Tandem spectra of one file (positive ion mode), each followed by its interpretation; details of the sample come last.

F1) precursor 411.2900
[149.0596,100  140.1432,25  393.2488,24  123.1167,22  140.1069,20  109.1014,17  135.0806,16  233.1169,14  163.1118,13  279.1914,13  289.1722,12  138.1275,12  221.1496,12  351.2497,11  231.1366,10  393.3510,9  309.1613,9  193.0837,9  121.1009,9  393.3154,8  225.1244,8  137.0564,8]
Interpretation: Low-mass fragments fit 140.1432 C9H18N+, 138.1275 C9H16N+, 123.1167 C9H15+, 121.1009 C9H13+, 109.1014 C8H13+. tR 11.0 min.

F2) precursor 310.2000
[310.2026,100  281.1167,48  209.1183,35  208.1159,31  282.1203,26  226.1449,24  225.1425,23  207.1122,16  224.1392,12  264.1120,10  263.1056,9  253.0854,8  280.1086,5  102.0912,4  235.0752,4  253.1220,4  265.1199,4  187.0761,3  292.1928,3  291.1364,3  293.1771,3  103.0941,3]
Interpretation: Tentative composition C17H28NO4+. This scan alone may not settle the call. tR 11.2 min.

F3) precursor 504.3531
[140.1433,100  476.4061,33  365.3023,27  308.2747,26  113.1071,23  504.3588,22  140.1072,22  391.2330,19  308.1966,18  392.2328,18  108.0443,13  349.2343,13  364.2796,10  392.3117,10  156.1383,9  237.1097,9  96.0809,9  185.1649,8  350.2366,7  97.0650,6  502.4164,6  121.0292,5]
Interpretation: Low-mass fragments fit 140.1433 C9H18N+, 113.1071 C6H13N2+, 96.0809 C6H10N+. tR 11.2 min.

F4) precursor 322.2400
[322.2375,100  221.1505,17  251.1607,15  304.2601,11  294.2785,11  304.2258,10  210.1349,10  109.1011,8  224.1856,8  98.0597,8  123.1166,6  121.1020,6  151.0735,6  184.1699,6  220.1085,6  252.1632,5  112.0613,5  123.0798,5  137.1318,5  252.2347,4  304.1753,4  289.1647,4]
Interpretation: Low-mass fragments fit 121.1020 C9H13+, 109.1011 C8H13+. tR 11.3 min.

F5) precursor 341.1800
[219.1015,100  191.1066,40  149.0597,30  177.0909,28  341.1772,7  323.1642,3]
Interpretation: Tentative formulas, best first: C15H25N4O5+ 0.10. tR 11.3 min.

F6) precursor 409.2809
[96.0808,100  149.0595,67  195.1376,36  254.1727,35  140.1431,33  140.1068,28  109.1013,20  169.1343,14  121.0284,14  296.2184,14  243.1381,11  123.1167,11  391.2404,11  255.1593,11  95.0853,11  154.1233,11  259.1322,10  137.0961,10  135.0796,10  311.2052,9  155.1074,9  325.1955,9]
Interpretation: Low-mass fragments fit 169.1343 C9H17N2O+, 155.1074 C9H15O2+, 154.1233 C9H16NO+, 140.1431 C9H18N+, 123.1167 C9H15+, 109.1013 C8H13+, 96.0808 C6H10N+, 95.0853 C7H11+. tR 11.4 min.

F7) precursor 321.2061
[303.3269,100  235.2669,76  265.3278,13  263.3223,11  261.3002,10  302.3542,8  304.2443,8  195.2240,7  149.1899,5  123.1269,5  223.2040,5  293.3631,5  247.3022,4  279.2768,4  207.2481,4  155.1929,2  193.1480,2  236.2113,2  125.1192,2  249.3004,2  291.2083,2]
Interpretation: Tentative composition C19H29O4+. This scan alone may not settle the call. Much of the strong signal is not assigned to this ion. tR 11.5 min.

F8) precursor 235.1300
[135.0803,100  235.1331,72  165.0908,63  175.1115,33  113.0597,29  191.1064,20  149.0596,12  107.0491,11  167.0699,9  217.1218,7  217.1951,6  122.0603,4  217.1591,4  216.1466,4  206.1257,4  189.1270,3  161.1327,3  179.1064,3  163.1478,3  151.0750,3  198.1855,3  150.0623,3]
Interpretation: C14H19O3+; most likely C14H18O3 as [M+H]+. No structure assigned. tR 11.5 min.
Peak formulas, by exact mass: m/z 235.1331 precursor; m/z 217.1218 C14H17O2+ (H2O lost); m/z 191.1064 C12H15O2+ (C2H4O lost); m/z 175.1115 C12H15O+ (C2H4O2 lost); m/z 167.0699 C9H11O3+ (C5H8 lost); m/z 165.0908 C10H13O2+ (C4H6O lost); m/z 149.0596 C9H9O2+ (C5H10O lost); m/z 135.0803 C9H11O+; m/z 113.0597 C6H9O2+; m/z 107.0491 C7H7O+

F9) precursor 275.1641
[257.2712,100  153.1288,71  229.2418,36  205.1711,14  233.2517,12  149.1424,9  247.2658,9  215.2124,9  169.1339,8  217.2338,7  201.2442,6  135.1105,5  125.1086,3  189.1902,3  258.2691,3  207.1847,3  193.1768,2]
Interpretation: Ion formula C17H23O3+; adduct and structure open. This scan alone may not settle the call. Much of the strong signal is not assigned to this ion. tR 11.5 min.

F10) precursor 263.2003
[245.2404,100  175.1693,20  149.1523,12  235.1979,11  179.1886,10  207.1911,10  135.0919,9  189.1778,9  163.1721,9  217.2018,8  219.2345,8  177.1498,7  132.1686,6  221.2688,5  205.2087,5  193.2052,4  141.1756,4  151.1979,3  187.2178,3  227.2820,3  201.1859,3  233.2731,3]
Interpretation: Tentative composition C17H27O2+. This scan alone may not settle the call. Much of the strong signal is not assigned to this ion. tR 11.5 min.

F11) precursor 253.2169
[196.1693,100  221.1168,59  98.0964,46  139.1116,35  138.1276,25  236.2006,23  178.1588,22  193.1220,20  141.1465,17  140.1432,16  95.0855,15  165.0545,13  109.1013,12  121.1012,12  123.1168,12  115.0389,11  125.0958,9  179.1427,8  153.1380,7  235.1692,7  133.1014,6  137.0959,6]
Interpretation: Low-mass fragments fit 123.1168 C9H15+, 121.1012 C9H13+, 109.1013 C8H13+, 95.0855 C7H11+. tR 11.6 min.

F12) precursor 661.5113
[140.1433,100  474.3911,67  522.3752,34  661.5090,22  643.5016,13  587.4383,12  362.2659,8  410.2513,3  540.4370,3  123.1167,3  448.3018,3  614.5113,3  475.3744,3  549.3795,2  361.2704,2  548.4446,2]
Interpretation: Reads as inorganic or metal-containing ion. This scan alone may not settle the call. tR 11.8 min.

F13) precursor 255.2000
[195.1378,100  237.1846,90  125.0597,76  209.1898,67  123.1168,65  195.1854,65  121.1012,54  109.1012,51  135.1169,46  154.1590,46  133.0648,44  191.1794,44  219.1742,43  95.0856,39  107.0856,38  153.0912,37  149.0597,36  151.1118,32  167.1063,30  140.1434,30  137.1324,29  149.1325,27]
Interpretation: No annotation. tR 11.8 min.

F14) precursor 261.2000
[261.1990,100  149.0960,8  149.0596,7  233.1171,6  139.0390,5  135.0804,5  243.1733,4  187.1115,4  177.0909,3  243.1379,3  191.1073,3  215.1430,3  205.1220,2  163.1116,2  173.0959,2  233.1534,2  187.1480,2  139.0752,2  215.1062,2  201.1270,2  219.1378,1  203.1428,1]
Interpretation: No annotation. tR 11.9 min.

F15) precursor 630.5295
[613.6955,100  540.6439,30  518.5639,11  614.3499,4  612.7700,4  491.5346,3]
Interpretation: Reads as inorganic or metal-containing ion. This scan alone may not settle the call. tR 11.9 min.

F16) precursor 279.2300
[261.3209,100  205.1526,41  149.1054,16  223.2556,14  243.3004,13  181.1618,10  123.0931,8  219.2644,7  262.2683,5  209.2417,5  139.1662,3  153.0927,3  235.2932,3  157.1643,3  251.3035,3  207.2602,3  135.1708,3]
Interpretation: Tentative composition C18H31O2+. This scan alone may not settle the call. Much of the strong signal is not assigned to this ion. tR 12.0 min.

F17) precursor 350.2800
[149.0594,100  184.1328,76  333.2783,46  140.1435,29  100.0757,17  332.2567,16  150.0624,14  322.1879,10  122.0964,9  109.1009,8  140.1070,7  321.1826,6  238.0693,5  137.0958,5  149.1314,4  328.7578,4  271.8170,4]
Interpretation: Low-mass fragments fit 140.1435 C9H18N+, 122.0964 C8H12N+, 109.1009 C8H13+. tR 12.0 min.

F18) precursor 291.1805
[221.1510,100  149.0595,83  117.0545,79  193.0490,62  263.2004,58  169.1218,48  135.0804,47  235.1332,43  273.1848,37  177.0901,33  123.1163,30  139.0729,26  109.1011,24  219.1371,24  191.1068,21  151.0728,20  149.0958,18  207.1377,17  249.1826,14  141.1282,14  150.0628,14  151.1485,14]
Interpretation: Tentative composition C15H23N4O2+. This spectrum alone may not be enough to confirm it. tR 12.0 min.
Peak formulas, by exact mass: m/z 249.1826 C14H23N3O+•; m/z 221.1510 C12H19N3O+•; m/z 207.1377 C13H19O2+ (C2H4N4 lost); m/z 191.1068 C12H15O2+; m/z 177.0901 C11H13O2+; m/z 169.1218 C10H17O2+; m/z 151.1485 C11H19+; m/z 151.0728 C7H9N3O+•; m/z 149.0958 C10H13O+; m/z 149.0595 C9H9O2+; m/z 141.1282 C9H17O+; m/z 139.0729 C6H9N3O+•; m/z 135.0804 C9H11O+; m/z 123.1163 C9H15+; m/z 109.1011 C8H13+

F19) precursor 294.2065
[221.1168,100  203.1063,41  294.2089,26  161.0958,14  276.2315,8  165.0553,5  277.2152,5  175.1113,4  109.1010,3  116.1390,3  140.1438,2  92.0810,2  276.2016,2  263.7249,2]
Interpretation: C17H28NO3+; most likely C17H24O3 as [M+NH4]+. No structure assigned. Class: Benzene and substituted derivatives. tR 12.0 min.
Peak formulas, by exact mass: m/z 294.2089 precursor; m/z 221.1168 C13H17O3+ (C4H11N lost); m/z 165.0553 C9H9O3+; m/z 161.0958 C11H13O+

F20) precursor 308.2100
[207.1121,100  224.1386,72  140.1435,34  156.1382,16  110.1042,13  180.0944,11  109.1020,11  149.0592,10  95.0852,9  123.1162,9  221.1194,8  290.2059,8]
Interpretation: Low-mass fragments fit 140.1435 C9H18N+, 123.1162 C9H15+, 109.1020 C8H13+, 95.0852 C7H11+. tR 12.0 min.

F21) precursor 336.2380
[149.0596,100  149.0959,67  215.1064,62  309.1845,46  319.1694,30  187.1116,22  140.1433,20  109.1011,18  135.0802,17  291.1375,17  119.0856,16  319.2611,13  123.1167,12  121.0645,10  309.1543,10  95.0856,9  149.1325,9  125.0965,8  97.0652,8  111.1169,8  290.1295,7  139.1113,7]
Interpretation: Low-mass fragments fit 149.1325 C11H17+, 140.1433 C9H18N+, 125.0965 C8H13O+, 123.1167 C9H15+, 119.0856 C9H11+, 111.1169 C8H15+, 109.1011 C8H13+, 97.0652 C6H9O+, 95.0856 C7H11+. tR 12.1 min.

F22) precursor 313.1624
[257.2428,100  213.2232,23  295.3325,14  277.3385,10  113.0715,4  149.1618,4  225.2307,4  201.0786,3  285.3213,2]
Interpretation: Tentative composition C14H26NaO6+. This scan alone may not settle the call. Much of the strong signal is not assigned to this ion. tR 12.2 min.

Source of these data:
Species: Homo sapiens
MS platform: LTQ Orbitrap Velos
Preparation in this study: MPLEx chloroform/methanol extraction of cell monolayers; lipid (organic) phase analysed by LC-MS/MS on an LTQ Orbitrap Velos, positive mode, HSS T3 column.
This injection: method: lipidomics LC-MS/MS positive mode, HSS T3 column, LTQ Orbitrap Velos; time: 12 h; treatment: mock infection; material: primary human airway epithelial cells
Data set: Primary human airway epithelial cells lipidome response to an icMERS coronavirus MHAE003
